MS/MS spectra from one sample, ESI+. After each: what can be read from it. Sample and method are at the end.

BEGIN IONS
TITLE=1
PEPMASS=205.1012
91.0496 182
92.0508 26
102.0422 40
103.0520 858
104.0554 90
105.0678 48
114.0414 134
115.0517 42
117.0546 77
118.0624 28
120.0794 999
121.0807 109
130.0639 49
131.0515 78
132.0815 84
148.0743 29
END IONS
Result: Possibly a dimer of the ion at 103.0520. Candidate ion formulas, none certain: C8H17N2O2S+ (71% of fragment height). Retention time: 5.9 min.

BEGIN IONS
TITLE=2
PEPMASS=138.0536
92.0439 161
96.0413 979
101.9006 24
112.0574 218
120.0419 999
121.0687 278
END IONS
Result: The ion is C7H8NO2+. This scan alone may not settle the call. Some main peaks are unassigned, so the spectrum may be mixed. Retention time: 5.9 min.

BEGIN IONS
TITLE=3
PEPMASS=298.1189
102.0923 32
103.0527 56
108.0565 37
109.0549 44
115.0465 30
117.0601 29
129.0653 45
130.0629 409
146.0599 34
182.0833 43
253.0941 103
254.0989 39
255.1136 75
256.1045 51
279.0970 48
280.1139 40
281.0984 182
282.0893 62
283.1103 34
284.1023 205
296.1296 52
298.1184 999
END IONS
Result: Tentative composition C16H16N3O3+. This scan alone may not settle the call. Estimated probability 0.67. Retention time: 6.0 min.
Fragment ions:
- 103.0527 C8H7+
- 129.0653 C5H9N2O2+
- 130.0629 C9H8N+
- 146.0599 C9H8NO+
- 253.0941 C15H13N2O2+
- 255.1136 C15H15N2O2+
- 256.1045 C14H14N3O2+
- 282.0893 C15H12N3O3+
- 284.1023 C15H14N3O3+
- 298.1184 C16H16N3O3+ (precursor)

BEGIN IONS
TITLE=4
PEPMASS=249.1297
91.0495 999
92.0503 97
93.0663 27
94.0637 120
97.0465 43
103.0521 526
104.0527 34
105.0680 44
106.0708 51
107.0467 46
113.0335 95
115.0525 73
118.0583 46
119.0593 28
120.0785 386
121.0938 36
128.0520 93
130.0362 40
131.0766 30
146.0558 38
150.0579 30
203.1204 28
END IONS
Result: Candidate ion formulas, none certain: C10H21N2O3S+ (80% of fragment height). Retention time: 6.0 min.

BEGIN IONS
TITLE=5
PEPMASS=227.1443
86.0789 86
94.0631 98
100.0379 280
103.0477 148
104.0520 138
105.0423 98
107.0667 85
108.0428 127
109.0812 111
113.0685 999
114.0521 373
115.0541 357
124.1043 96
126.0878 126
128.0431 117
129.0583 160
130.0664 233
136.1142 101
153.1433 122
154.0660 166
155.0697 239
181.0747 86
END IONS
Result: Mass differences fit C2H2O3 to 153.1433. Retention time: 6.0 min.

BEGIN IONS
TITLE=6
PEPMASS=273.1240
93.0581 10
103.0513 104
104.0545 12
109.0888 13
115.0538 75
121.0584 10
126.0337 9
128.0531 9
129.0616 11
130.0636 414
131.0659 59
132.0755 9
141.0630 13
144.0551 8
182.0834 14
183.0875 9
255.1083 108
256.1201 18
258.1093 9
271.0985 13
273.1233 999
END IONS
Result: Ion C15H17N2O3+, likely [M+H]+ of C15H16N2O3; structure open. Estimated probability 0.77. Retention time: 6.1 min.
Fragment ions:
- 103.0513 C3H7N2O2+
- 115.0538 C9H7+
- 130.0636 C9H8N+
- 273.1233 C15H17N2O3+ (precursor)

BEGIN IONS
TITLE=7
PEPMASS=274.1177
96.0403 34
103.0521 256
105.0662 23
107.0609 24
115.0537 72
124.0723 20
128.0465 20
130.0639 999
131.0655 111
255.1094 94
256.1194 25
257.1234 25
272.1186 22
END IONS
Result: Ion C14H16N3O3+, likely [M+H]+ of C14H15N3O3; structure open. Estimated probability 0.72. Retention time: 6.2 min.
Fragment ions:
- 103.0521 C8H7+
- 115.0537 C9H7+
- 130.0639 C9H8N+

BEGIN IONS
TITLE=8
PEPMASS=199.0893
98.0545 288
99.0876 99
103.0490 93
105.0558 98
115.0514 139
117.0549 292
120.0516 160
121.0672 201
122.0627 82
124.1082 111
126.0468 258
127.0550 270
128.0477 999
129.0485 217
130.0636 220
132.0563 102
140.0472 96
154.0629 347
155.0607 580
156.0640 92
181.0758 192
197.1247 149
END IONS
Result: Tentative composition C12H11N2O+. This scan alone may not settle the call. Estimated probability 0.78. Retention time: 6.2 min.
Fragment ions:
- 127.0550 C10H7+
- 128.0477 C9H6N+
- 130.0636 C9H8N+
- 140.0472 C10H6N+
- 154.0629 C11H8N+
- 155.0607 C10H7N2+
- 181.0758 C12H9N2+

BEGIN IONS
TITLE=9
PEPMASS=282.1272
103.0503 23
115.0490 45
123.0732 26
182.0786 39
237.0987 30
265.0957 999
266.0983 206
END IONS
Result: Tentative composition C16H16N3O2+. Estimated probability 0.72. Retention time: 6.2 min.
Fragment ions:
- 115.0490 C4H7N2O2+
- 265.0957 C16H13N2O2+

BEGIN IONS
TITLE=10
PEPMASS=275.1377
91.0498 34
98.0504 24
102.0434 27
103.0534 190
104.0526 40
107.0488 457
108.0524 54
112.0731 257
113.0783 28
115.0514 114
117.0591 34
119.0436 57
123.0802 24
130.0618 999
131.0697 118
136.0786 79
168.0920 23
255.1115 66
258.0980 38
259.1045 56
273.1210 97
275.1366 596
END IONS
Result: Ion C15H19N2O3+, likely [M+H]+ of C15H18N2O3; structure open. Estimated probability 0.83. Retention time: 6.2 min.
Fragment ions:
- 103.0534 C8H7+
- 107.0488 C7H7O+
- 115.0514 C4H7N2O2+
- 119.0436 C3H7N2O3+
- 131.0697 C6H11O3+
- 259.1045 C14H15N2O3+
- 275.1366 C15H19N2O3+ (precursor)

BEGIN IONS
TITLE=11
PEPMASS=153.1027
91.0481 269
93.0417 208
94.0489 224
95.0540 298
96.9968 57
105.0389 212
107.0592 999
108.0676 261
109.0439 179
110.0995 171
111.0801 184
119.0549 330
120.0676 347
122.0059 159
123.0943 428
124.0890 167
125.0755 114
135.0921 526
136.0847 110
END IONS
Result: Ion C8H13N2O+, likely [M+H]+ of C8H12N2O; structure open. Retention time: 6.3 min.

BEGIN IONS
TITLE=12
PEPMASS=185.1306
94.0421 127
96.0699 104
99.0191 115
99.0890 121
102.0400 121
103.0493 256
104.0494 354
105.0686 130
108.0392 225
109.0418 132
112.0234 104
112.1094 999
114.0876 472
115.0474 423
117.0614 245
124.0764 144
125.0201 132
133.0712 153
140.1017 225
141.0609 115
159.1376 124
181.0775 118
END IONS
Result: Tentative composition C9H17N2O2+. This scan alone may not settle the call. Some main peaks are unassigned, so the spectrum may be mixed. Retention time: 6.4 min.

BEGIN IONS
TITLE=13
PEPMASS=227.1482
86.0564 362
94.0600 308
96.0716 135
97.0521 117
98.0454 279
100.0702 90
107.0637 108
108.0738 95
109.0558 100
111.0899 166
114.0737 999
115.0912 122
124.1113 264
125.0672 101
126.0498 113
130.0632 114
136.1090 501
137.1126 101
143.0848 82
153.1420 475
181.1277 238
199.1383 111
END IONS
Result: Unknown. Retention time: 6.4 min.

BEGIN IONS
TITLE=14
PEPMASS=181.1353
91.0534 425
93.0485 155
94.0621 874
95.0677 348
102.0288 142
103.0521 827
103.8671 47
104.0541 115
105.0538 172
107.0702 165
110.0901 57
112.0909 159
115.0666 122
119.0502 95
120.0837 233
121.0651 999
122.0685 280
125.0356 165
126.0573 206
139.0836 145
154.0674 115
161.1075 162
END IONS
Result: Tentative composition C10H17N2O+. Some main peaks are unassigned, so the spectrum may be mixed. Retention time: 6.5 min.

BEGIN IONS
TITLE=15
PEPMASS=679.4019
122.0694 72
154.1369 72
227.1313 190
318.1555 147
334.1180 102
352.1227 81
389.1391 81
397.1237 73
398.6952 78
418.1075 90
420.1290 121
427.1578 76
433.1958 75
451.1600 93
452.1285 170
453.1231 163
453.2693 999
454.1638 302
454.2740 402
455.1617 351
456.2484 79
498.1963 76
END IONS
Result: Not annotated. Retention time: 6.5 min.

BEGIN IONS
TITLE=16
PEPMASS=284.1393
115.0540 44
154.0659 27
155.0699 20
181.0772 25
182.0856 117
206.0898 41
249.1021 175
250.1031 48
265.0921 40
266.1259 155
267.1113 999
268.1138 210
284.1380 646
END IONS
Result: Likely metal adduct ion. Estimated probability 0.69. Retention time: 6.5 min.

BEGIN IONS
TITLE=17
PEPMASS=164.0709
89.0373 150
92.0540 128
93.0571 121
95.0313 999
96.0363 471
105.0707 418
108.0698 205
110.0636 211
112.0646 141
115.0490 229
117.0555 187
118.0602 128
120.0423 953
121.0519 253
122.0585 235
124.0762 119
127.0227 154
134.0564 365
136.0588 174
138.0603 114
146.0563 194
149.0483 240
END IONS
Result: Ion C9H10NO2+, likely [M+H]+ of C9H9NO2; structure open. Some main peaks are unassigned, so the spectrum may be mixed. Retention time: 6.6 min.

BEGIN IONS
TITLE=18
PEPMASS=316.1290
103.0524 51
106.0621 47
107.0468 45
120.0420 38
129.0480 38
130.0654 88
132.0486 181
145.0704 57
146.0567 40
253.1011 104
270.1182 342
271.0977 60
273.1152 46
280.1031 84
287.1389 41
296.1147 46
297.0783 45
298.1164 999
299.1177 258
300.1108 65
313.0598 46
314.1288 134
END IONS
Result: The ion is C16H18N3O4+. This scan alone may not settle the call. Retention time: 6.6 min.

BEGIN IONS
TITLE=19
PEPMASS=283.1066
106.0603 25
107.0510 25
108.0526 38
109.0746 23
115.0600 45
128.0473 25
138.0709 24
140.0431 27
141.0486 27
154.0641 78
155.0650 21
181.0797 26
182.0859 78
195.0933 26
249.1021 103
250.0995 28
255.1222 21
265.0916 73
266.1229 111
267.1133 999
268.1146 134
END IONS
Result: Tentative composition C16H15N2O3+. This scan alone may not settle the call. Retention time: 6.6 min.

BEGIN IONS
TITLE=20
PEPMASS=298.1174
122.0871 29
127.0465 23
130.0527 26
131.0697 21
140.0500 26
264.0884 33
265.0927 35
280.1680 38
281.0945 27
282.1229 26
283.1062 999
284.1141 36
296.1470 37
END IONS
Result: Candidate ion formulas, none certain: C16H16N3O3+ (57% of fragment height). The first would be C16H15N3O3 as [M+H]+. Retention time: 6.7 min.

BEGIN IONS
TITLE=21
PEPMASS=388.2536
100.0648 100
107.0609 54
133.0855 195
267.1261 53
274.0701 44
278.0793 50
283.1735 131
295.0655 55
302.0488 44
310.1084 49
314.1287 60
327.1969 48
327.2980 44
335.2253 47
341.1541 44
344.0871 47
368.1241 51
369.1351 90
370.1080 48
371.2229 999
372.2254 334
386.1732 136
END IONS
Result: The ion is C16H38NO9+. This scan alone may not settle the call. Estimated probability 0.93. Retention time: 6.7 min.
Fragment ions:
- 133.0855 C6H13O3+
- 283.1735 C12H27O7+
- 327.1969 C14H31O8+
- 371.2229 C16H35O9+

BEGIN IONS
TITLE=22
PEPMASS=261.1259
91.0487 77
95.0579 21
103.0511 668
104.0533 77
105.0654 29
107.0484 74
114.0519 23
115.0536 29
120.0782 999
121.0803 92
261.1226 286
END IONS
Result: Tentative composition C14H17N2O3+. Estimated probability 0.79. Retention time: 6.8 min.
Fragment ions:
- 91.0487 C2H7N2O2+
- 103.0511 C3H7N2O2+
- 107.0484 C7H7O+
- 261.1226 C14H17N2O3+ (precursor)

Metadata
Species: Streptomyces fradiae
MS platform: micrOTOF-Q II
Study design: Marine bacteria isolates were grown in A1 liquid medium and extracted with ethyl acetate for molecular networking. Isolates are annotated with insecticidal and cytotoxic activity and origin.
Sample metadata: material: bacterial culture extract; method: C18 reverse phase, ESI positive, micrOTOF-Q II; extract: ethyl acetate; medium: A1 liquid medium; insecticidal activity class: A
Project: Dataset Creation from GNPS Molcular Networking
